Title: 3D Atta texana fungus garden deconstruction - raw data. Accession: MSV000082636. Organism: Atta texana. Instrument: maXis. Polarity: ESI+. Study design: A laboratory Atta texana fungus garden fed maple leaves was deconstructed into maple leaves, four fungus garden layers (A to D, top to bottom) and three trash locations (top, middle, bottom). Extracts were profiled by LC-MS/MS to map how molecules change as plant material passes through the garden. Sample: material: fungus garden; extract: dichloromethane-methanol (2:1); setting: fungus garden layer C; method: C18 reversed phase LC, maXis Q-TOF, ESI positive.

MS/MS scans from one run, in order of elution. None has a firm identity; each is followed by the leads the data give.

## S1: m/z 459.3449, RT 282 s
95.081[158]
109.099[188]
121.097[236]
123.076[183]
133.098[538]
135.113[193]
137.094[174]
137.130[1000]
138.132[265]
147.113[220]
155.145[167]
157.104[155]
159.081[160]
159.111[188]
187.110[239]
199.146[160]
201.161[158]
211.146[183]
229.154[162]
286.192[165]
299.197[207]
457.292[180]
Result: Ion formula C29H47O4+; adduct and structure open. A better scan would help confirm this. Much of the strong signal is not assigned to this ion.

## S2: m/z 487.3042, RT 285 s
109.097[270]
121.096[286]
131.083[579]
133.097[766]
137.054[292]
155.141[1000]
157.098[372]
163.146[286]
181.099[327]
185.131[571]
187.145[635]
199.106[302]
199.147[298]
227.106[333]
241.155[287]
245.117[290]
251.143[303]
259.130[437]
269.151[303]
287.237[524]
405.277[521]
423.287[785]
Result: Ion formula probably C29H43O6+. A better scan would help confirm this. Much of the strong signal is not assigned to this ion.

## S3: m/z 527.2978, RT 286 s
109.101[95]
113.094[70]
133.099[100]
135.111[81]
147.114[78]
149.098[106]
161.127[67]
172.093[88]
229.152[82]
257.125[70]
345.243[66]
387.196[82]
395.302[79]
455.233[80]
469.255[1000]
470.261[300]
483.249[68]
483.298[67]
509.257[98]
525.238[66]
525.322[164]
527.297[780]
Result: Ion formula probably C29H44NaO7+. Estimated probability 0.60.
Assigned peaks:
109.101: C8H13+
345.243: C22H33O3+
469.255: C26H38NaO6+
527.297: C29H44NaO7+ precursor

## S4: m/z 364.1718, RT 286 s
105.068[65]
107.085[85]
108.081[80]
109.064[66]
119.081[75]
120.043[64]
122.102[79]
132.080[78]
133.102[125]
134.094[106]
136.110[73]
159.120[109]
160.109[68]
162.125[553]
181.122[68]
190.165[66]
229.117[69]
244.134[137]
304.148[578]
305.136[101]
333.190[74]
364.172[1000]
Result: Ion formula probably C17H27NNaO6+. A better scan would help confirm this. Estimated probability 0.81.
Assigned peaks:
107.085: C8H11+
108.081: C7H10N+
120.043: C5H7NNaO+
132.080: C9H10N+
134.094: C7H13NNa+
136.110: C7H15NNa+
160.109: C9H15NNa+
162.125: C9H17NNa+
181.122: C11H17O2+
244.134: C15H18NO2+
305.136: C15H22NaO5+
364.172: C17H27NNaO6+ precursor

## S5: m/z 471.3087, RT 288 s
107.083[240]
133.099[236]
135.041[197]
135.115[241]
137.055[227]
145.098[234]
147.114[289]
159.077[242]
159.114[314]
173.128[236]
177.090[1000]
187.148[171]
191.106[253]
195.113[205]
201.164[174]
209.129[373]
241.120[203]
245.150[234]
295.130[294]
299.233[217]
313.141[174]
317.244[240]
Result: Ion formula probably C29H43O5+. A better scan would help confirm this. Much of the strong signal is not assigned to this ion.

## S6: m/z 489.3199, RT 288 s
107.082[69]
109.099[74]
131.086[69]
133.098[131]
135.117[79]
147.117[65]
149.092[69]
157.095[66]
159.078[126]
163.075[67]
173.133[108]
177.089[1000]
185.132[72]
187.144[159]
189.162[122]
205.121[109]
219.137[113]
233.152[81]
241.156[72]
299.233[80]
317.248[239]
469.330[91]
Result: Ion formula probably C29H45O6+. A better scan would help confirm this. Much of the strong signal is not assigned to this ion.

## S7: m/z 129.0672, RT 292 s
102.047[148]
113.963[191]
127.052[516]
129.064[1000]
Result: Ion formula probably C8H10Na+.

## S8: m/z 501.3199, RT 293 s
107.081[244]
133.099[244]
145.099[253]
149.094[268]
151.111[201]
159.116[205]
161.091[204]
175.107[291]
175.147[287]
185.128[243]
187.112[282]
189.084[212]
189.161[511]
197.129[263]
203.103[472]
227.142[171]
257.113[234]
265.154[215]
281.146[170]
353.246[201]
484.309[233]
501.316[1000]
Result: Ion formula probably C28H46NaO6+. A better scan would help confirm this. Estimated probability 0.80.
Assigned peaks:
149.094: C8H14NaO+
151.111: C10H15O+
159.116: C12H15+
187.112: C13H15O+
203.103: C11H16NaO2+
227.142: C16H19O+
353.246: C22H34NaO2+

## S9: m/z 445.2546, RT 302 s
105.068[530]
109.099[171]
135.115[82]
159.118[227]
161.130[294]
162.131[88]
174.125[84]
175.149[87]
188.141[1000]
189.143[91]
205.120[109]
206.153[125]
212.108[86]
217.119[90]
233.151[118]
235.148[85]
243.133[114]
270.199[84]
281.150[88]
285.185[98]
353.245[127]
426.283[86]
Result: Formula: undetermined. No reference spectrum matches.

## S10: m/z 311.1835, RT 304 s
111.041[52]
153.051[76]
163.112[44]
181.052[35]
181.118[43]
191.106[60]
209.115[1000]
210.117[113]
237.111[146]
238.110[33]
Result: Ion formula probably C17H27O5+. A better scan would help confirm this. Much of the strong signal is not assigned to this ion.

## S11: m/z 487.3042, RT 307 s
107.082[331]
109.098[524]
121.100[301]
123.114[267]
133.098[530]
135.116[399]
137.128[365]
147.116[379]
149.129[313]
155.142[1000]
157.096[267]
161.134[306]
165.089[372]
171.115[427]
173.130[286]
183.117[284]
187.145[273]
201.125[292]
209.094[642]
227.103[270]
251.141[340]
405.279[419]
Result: Ion formula probably C29H43O6+. A better scan would help confirm this. Much of the strong signal is not assigned to this ion.

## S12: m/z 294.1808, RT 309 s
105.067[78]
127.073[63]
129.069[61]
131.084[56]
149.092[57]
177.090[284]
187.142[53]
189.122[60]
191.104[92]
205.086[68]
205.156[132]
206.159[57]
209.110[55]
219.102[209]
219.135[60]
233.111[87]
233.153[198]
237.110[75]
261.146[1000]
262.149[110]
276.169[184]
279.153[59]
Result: Mass differences fit H2O to 276.169. Formula candidates: C15H24N3O3+ (60% of fragment height). If right, neutral C15H23N3O3, [M+H]+. Under C15H24N3O3+: peaks explained: 276.169 C15H22N3O2+, 219.102 C13H15O3+, 205.086 C12H13O3+, 189.122 C8H17N2O3+, 149.092 C5H13N2O3+. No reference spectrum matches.

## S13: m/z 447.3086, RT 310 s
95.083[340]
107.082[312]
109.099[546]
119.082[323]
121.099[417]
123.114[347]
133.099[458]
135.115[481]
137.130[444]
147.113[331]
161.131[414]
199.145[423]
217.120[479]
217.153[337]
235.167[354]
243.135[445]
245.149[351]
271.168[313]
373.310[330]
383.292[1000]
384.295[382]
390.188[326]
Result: Ion formula probably C27H43O5+. A better scan would help confirm this. Much of the strong signal is not assigned to this ion.

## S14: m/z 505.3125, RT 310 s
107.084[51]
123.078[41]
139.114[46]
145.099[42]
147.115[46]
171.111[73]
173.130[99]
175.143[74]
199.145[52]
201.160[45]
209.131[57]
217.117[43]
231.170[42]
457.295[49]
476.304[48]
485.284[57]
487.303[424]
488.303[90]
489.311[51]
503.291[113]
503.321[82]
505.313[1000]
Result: Ion formula probably C27H46NaO7+.

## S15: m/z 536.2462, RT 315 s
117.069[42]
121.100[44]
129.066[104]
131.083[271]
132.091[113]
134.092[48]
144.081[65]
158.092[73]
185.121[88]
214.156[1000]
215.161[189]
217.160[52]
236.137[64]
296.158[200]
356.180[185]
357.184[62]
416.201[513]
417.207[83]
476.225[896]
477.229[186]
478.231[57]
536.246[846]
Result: Mass differences fit C2H4O2 to 476.225. Small ions: 158.092 C6H12N3O2+, 144.081 C10H10N+. Formula: undetermined. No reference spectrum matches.

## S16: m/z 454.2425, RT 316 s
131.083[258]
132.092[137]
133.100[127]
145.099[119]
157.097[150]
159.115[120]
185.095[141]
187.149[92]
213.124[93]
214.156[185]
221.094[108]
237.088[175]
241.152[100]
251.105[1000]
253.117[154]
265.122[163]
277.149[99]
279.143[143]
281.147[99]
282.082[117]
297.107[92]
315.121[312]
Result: Small ions: 157.097 C7H13N2O2+. Formula: undetermined. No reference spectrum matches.

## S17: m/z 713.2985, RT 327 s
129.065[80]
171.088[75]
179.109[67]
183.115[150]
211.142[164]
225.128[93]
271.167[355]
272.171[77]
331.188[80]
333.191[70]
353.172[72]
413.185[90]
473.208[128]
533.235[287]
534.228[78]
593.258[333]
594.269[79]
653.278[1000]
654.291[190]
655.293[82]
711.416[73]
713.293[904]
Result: Mass differences fit C2H4O2 to 653.278, C6H12O6 to 533.235. Small ions: 129.065 C5H9N2O2+. Formula: undetermined. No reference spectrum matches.

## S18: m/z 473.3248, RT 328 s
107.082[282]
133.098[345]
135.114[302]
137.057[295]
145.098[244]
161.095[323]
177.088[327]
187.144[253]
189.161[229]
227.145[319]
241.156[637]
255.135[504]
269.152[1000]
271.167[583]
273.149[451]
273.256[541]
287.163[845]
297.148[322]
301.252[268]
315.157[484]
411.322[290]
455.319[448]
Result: Ion formula C29H45O5+; adduct and structure open. A better scan would help confirm this.

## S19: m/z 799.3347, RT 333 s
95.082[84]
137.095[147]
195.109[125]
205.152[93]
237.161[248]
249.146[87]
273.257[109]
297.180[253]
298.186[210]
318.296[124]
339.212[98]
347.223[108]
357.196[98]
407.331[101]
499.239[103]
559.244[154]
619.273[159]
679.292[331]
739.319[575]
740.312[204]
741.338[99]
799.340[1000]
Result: Mass differences fit C6H12O6 to 619.273. Formula: undetermined. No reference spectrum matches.

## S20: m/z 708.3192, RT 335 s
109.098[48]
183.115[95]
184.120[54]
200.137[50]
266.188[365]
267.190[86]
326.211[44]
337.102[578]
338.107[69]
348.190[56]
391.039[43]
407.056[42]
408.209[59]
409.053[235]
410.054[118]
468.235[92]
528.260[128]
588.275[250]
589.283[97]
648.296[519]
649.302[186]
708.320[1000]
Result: Mass differences fit C2H4O2 to 648.296. Formula: undetermined. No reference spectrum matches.

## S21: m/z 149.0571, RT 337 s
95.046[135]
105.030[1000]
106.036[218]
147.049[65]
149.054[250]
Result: C7H10NaO2+; most likely C7H10O2 as [M+Na]+. No structure assigned. Estimated probability 0.72.
Assigned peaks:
95.046: C4H8NaO+
105.030: C5H6NaO+

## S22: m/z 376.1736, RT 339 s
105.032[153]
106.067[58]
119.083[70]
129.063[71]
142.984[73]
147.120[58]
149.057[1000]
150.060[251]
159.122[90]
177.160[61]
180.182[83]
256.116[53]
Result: Ion formula C20H26NO6+; adduct and structure open. A better scan would help confirm this. Much of the strong signal is not assigned to this ion.
